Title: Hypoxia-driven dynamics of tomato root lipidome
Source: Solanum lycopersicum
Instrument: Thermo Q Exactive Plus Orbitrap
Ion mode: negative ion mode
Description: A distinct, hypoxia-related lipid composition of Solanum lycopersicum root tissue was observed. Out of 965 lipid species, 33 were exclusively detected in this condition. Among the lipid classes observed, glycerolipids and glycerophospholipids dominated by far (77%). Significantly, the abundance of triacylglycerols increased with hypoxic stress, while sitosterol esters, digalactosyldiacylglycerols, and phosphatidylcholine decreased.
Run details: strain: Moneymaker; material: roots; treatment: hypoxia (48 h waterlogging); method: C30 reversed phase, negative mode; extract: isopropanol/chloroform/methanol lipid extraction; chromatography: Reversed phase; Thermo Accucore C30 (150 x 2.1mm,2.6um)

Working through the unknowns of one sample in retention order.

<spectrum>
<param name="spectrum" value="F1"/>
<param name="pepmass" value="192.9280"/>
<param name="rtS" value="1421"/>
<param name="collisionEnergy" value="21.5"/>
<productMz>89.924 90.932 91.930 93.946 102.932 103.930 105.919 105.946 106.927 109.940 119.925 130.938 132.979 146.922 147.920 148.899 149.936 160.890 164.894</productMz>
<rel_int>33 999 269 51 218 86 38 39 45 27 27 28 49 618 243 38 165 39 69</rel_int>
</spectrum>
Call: Reads as inorganic or metal-containing ion.

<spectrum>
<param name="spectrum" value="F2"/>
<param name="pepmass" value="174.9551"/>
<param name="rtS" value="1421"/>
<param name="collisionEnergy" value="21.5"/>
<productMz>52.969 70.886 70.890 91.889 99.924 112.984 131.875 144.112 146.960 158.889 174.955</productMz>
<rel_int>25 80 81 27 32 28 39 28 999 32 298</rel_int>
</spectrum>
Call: Reads as inorganic or metal-containing ion. This scan alone may not settle the call.

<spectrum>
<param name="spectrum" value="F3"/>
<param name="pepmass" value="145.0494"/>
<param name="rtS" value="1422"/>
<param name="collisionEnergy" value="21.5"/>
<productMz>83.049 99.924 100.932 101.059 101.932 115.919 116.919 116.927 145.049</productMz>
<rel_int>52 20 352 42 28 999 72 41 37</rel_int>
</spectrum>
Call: Reads as inorganic or metal-containing ion. The spectrum may be mixed.

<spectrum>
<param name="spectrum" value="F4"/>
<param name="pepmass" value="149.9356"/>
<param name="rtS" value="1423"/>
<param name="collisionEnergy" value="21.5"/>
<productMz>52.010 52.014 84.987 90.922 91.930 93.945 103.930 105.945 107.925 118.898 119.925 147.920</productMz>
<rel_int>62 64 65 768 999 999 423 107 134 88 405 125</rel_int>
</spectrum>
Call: Reads as inorganic or metal-containing ion.

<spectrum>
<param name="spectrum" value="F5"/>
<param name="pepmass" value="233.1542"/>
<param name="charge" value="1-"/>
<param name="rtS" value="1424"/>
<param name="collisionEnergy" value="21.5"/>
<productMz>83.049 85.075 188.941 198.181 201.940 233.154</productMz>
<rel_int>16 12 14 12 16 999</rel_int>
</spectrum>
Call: Reads as inorganic or metal-containing ion. This scan alone may not settle the call.

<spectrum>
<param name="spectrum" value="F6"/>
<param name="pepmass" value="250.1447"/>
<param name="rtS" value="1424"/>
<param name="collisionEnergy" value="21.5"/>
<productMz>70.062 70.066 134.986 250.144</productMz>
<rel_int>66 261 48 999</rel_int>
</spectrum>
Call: Reads as inorganic or metal-containing ion. This scan alone may not settle the call.

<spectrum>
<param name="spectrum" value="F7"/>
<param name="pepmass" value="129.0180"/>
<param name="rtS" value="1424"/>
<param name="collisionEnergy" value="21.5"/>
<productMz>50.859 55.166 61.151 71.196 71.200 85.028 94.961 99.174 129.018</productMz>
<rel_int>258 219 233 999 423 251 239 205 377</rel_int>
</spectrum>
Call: Reads as inorganic or metal-containing ion. This scan alone may not settle the call. The spectrum may be mixed.

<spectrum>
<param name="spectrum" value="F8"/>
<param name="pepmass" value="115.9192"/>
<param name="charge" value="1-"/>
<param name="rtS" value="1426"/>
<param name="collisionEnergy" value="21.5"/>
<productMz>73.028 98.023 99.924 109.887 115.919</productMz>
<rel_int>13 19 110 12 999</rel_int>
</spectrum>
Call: Reads as inorganic or metal-containing ion.

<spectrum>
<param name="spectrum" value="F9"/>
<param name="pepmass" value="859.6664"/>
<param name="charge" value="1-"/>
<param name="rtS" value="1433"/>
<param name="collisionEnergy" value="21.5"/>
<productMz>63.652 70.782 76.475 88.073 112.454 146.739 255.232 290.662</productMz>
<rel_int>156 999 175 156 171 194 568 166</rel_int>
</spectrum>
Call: Best ion formula, uncertain: C52H91O9-. This scan alone may not settle the call. Some main peaks are unassigned, so the spectrum may be mixed.

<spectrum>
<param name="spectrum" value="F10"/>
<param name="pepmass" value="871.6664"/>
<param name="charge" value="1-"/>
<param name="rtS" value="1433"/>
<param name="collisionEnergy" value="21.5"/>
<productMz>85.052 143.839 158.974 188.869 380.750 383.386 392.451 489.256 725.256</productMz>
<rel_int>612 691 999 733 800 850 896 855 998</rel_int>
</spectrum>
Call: Best ion formula, uncertain: C53H91O9-. This scan alone may not settle the call. Some main peaks are unassigned, so the spectrum may be mixed.

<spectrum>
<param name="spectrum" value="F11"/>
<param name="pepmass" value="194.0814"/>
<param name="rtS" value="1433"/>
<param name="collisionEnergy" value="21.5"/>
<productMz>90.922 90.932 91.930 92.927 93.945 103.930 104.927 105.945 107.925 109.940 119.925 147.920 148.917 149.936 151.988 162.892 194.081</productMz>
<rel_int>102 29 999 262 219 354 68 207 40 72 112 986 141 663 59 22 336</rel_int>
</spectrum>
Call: Reads as inorganic or metal-containing ion. The spectrum may be mixed.

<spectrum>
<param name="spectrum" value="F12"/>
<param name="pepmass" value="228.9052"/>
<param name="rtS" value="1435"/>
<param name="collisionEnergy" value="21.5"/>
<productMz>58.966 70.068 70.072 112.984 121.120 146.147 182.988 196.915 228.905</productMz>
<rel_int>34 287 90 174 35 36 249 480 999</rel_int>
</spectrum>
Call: Reads as inorganic or metal-containing ion.

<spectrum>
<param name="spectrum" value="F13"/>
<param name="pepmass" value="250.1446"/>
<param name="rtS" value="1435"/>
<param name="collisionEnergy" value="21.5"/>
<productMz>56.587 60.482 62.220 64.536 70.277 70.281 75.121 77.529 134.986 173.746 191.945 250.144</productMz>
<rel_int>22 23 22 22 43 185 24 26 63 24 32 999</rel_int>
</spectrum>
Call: Reads as inorganic or metal-containing ion. This scan alone may not settle the call.

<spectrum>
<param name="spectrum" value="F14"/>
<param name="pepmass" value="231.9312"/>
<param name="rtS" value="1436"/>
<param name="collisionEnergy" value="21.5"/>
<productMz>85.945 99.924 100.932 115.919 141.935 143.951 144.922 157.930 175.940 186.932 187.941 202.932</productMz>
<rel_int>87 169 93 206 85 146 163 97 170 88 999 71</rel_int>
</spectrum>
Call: Reads as inorganic or metal-containing ion.

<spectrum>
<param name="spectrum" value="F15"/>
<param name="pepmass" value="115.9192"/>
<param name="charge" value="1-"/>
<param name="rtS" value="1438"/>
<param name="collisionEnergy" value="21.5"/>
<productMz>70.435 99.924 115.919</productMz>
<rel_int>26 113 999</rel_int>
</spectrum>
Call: Reads as inorganic or metal-containing ion. This scan alone may not settle the call.

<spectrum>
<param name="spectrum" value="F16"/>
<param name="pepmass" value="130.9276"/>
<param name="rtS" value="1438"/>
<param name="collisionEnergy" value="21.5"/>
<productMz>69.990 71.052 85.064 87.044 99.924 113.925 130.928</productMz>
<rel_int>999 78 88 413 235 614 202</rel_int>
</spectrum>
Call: Reads as inorganic or metal-containing ion. The spectrum may be mixed.
